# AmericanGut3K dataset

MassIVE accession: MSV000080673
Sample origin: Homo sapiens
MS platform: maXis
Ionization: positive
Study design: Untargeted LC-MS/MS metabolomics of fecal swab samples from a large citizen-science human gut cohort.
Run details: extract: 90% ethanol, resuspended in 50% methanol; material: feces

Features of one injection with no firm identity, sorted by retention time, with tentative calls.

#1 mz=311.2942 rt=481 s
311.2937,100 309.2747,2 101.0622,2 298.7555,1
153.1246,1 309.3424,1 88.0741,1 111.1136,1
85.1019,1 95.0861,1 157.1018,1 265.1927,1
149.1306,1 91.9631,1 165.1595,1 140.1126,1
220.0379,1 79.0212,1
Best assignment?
Ion C20H39O2+, likely [M+H]+ of C20H38O2; structure open.

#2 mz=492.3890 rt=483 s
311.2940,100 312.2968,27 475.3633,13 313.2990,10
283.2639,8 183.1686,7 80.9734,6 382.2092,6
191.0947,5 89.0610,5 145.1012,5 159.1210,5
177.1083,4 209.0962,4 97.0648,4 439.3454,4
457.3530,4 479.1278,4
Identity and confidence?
[M+NH4]+ of C26H50O7; a weak lead is 2-[2-[2-(2-octadecanoyloxyethoxy)ethoxy]ethoxy]acetic acid, CCCCCCCCCCCCCCCCCC(=O)OCCOCCOCCOCC(=O)O or something close to it. (p = 0.63).
Annotated peaks: 97.0648 = C6H9O+; 145.1012 = C11H13+; 283.2639 = C18H35O2+; 311.2940 = C20H39O2+ (C6H15NO5 lost); 457.3530 = C26H49O6+ (H2O + NH3 lost); 475.3633 = C26H51O7+ (NH3 lost)
Candidates for C26H50O7 [M+NH4]+, with the chance of each: 2-[2-[2-(2-octadecanoyloxyethoxy)ethoxy]ethoxy]acetic acid, CCCCCCCCCCCCCCCCCC(=O)OCCOCCOCCOCC(=O)O: 63%; none of these: 37%

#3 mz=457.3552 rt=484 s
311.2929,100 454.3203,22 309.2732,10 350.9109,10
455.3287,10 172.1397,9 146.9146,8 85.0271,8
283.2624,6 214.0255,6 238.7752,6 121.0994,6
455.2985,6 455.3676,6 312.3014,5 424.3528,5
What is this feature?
Ion formula probably C26H49O6+. This scan alone may not settle the call. (p = 0.82).
Annotated peaks: 283.2624 = C18H35O2+ (C8H14O4 lost); 311.2929 = C20H39O2+ (C6H10O4 lost)

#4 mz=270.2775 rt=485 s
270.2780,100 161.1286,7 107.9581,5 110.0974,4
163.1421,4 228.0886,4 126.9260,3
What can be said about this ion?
Ion formula probably C17H36NO+. This scan alone may not settle the call.

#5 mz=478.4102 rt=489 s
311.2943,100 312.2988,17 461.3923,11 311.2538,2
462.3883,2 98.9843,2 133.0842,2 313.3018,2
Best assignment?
Ion formula C26H56NO6+; adduct and structure open. Much of the strong signal is not assigned to this ion.

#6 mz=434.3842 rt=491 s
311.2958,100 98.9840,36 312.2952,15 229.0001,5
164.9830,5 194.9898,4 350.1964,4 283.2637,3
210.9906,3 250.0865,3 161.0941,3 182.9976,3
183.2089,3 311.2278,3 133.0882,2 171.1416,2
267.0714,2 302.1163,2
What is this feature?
Ion formula C24H52NO5+; adduct and structure open. Much of the strong signal is not assigned to this ion.

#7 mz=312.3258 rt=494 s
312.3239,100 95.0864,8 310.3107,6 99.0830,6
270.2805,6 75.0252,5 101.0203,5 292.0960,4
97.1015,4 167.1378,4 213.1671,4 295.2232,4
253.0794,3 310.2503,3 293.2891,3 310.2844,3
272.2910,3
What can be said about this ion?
Ion formula probably C20H42NO+.

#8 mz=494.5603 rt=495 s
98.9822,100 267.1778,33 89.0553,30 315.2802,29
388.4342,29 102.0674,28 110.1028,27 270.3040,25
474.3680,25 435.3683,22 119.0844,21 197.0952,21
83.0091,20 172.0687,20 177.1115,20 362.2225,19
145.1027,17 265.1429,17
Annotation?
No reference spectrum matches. Formula: undetermined.

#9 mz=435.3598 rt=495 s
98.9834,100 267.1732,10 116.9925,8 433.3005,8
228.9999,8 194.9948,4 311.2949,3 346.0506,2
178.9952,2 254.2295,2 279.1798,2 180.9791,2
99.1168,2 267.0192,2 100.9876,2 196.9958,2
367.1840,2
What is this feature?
[M+H]+ of C24H51O4P; best candidate, uncertain: Tris(2-ethylhexyl)phosphate, CCCCC(CC)COP(=O)(OCC(CC)CCCC)OCC(CC)CCCC. Likely class: Organic phosphoric acids and derivatives. This scan alone may not settle the call. (p = 0.53).
Annotated peaks: 98.9834 = H4O4P+
Candidates for C24H51O4P [M+H]+, with the chance of each: Tris(2-ethylhexyl)phosphate, CCCCC(CC)COP(=O)(OCC(CC)CCCC)OCC(CC)CCCC: 53%; didodecyl hydrogen phosphate, CCCCCCCCCCCCOP(=O)(O)OCCCCCCCCCCCC: 5%; none of these: 42%

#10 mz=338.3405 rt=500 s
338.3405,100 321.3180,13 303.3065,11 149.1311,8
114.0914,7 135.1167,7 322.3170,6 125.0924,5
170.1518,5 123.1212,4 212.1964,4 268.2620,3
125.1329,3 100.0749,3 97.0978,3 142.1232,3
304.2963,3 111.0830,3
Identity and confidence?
Ion formula C22H44NO+; adduct and structure open. This scan alone may not settle the call.

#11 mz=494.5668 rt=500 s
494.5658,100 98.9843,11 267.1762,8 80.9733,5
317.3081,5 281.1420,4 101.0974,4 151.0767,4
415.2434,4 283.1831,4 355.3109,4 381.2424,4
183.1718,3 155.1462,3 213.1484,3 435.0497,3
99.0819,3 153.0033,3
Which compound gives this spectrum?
Ion formula probably C34H72N+. This scan alone may not settle the call.

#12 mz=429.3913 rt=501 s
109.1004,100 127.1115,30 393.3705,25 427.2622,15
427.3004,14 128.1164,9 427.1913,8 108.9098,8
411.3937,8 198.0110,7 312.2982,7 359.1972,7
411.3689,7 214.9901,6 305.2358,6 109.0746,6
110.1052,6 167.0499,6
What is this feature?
Ion formula probably C26H53O4+. This scan alone may not settle the call. (p = 0.87).
Annotated peaks: 109.1004 = C8H13+; 127.1115 = C8H15O+; 393.3705 = C26H49O2+ (2 H2O lost)

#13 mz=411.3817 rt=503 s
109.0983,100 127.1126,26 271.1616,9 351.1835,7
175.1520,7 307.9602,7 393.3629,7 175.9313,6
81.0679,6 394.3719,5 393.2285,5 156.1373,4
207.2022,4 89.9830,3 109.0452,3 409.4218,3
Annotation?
Ion formula C26H51O3+; adduct and structure open. This scan alone may not settle the call. Much of the strong signal is not assigned to this ion.

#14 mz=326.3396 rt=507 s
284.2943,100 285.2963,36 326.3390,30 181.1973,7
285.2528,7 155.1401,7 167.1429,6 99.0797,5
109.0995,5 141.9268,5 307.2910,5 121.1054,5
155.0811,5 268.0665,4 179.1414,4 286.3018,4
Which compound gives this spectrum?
Ion formula probably C21H44NO+. This scan alone may not settle the call. (p = 0.90).
Annotated peaks: 99.0797 = C6H11O+; 167.1429 = C11H19O+ (C10H25N lost); 284.2943 = C18H38NO+ (C3H6 lost); 326.3390 = C21H44NO+ (precursor)
Candidates for C21H43NO [M+H]+, with the chance of each: N-propan-2-yloctadecanamide, CCCCCCCCCCCCCCCCCC(=O)NC(C)C: 10%; 16-methyl-N-propan-2-ylheptadecanamide, CC(C)CCCCCCCCCCCCCCC(=O)NC(C)C: 5%; none of these: 85%

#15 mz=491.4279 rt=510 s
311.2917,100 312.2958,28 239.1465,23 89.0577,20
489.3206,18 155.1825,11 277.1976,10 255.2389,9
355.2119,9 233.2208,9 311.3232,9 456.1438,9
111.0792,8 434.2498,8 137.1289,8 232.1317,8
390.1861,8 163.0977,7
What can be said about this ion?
Ion formula probably C28H59O6+. This scan alone may not settle the call. Much of the strong signal is not assigned to this ion.

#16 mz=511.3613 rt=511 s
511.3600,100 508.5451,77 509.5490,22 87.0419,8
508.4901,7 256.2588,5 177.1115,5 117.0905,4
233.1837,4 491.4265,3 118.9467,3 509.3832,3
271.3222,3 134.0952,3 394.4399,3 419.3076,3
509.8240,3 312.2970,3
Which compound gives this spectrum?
Ion formula probably C27H52NaO7+. Another ion of the same compound would help confirm this.

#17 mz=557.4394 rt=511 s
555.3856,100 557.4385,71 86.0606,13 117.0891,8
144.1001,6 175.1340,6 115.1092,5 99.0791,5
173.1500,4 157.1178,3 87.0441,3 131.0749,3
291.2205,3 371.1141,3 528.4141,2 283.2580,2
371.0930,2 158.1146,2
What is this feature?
Ion formula probably C30H62NaO7+. Another ion of the same compound would help confirm this. Much of the strong signal is not assigned to this ion.

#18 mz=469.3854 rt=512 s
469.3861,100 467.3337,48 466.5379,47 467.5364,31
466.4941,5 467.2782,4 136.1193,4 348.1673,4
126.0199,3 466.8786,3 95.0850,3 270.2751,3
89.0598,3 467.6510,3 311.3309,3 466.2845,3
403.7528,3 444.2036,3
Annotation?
Ion formula probably C26H54NaO5+. Another ion of the same compound would help confirm this.

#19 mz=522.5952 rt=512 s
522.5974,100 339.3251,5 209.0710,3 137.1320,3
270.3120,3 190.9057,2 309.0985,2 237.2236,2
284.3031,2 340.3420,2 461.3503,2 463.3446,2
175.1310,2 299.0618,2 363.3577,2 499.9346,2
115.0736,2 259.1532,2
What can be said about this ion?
Ion formula probably C36H76N+. This scan alone may not settle the call.

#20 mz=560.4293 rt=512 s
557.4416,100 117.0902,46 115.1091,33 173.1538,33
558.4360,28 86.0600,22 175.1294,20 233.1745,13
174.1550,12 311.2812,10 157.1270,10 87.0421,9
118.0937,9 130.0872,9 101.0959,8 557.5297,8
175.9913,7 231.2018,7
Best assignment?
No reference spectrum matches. Formula: undetermined. Small ions: 173.1538 C10H21O2+, 86.0600 C4H8NO+.

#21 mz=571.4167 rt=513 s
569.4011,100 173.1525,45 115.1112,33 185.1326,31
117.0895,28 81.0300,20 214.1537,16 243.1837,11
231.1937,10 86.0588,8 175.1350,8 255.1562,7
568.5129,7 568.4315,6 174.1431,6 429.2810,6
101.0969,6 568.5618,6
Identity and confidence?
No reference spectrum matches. Formula: undetermined. Small ions: 101.0969 C6H13O+, 86.0588 C4H8NO+.

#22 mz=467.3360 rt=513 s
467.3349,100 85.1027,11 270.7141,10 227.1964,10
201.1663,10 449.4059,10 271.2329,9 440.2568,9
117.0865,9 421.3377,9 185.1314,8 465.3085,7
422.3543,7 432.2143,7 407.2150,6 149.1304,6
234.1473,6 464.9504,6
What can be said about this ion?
Ion formula probably C27H47O6+. This scan alone may not settle the call.

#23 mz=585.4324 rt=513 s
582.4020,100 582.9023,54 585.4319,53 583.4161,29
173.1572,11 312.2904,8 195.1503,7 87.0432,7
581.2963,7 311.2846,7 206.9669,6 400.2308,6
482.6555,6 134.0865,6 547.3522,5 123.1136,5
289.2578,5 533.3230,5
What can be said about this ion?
Ion formula probably C33H61O8+. This scan alone may not settle the call. Much of the strong signal is not assigned to this ion.

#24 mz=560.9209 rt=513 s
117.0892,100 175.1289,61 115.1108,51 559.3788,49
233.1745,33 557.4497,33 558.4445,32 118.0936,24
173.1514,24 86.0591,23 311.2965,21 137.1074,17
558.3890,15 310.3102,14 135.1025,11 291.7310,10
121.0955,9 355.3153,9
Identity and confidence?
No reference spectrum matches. Formula: undetermined. Small ions: 137.1074 C8H13N2+, 86.0591 C4H8NO+.

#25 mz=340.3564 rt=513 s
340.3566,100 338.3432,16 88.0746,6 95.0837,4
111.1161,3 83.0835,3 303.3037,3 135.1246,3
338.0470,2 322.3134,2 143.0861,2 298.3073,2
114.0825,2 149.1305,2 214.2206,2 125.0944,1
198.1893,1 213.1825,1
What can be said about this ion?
Ion formula probably C22H46NO+.
